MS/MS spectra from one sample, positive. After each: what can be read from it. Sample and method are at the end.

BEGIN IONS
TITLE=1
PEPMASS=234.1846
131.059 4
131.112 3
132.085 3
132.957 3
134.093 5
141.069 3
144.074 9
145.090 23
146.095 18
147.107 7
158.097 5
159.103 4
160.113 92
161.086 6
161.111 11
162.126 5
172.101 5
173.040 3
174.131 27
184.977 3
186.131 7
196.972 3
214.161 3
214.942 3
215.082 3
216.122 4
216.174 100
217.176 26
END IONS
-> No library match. Ranked ion formulas (unconfirmed): C15H24NO+ (score 0.91, explains 36%). The first would be C15H23NO as [M+H]+. If C15H24NO+: fragment formulas: 216.174 C15H22N+, 160.113 C11H14N+, 146.095 C10H12N+. Precursor loses H2O to 216.174. Observed at 186 s.

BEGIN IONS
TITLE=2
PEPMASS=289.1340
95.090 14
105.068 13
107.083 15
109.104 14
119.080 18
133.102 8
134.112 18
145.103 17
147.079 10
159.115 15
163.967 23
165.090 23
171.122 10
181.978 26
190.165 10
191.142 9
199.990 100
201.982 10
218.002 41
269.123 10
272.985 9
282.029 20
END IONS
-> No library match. No formula scored well. Small ions: 133.102 C10H13+, 119.080 C4H11N2O2+. Observed at 265 s.

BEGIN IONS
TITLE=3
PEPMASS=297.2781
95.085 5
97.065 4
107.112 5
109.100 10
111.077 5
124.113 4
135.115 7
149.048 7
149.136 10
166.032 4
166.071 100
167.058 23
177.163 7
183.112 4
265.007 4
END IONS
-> Tentative composition C19H37O2+. Much of the strong signal is not assigned to this ion. Observed at 34 s.

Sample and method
Source given for the study: animalia
Instrument: maXis
Preparation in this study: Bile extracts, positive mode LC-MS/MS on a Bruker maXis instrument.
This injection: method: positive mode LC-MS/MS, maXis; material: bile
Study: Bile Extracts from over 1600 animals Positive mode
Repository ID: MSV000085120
